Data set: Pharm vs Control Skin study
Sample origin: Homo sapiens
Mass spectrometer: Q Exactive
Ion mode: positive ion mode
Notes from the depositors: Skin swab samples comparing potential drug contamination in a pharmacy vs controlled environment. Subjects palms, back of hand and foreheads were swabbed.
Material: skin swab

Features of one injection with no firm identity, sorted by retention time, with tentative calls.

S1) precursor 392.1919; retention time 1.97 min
#1 (85.0288, 6.9) "C4H5O2+"
#2 (88.9284, 6.9)
#3 (91.9464, 5.4)
#4 (107.0494, 11.3) "C7H7O+"
#5 (135.0807, 6.8) "C9H11O+"
#6 (149.0231, 8.7) "C8H5O3+"
#7 (163.0755, 40.7) "C10H11O2+"
#8 (167.0706, 75.6) "C9H11O3+"
#9 (195.1013, 31.9) "C11H15O3+ (C6H15NO6 lost)"
#10 (197.9032, 5.6)
#11 (213.1124, 100.0) "C11H17O4+ (C6H13NO5 lost)"
#12 (237.1911, 5.8)
#13 (277.9521, 6.5)
Annotation?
[M+NH4]+ of C17H26O9; a weak lead is Dihydrosyringin, COc1cc(CCCO)cc(OC)c1OC1OC(CO)C(O)C(O)C1O or something close to it.
Chance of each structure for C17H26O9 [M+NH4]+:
- Dihydrosyringin, COc1cc(CCCO)cc(OC)c1OC1OC(CO)C(O)C(O)C1O 0.60
- none of these 0.40

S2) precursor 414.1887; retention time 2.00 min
#1 (78.0945, 6.0)
#2 (86.0966, 16.3) "C5H12N+"
#3 (184.0735, 100.0) "C5H15NO4P+"
#4 (312.3440, 7.7)
#5 (312.3747, 13.5)
#6 (313.1343, 6.8)
Best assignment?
A weak lead: LPC 8:1;O2, C16H32NO9P, [M+H]+.

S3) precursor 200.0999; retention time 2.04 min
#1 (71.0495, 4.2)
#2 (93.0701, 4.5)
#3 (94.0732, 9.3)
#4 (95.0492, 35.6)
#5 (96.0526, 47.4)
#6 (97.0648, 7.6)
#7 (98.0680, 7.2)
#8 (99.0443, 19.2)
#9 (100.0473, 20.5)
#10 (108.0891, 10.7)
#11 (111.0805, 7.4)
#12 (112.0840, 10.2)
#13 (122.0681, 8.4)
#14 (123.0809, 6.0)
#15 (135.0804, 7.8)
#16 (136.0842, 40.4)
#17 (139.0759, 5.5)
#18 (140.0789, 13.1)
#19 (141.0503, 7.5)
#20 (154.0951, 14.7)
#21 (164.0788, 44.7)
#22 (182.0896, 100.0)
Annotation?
The ion is C10H15O4+. What was isolated is the M+1 isotope of that ion.
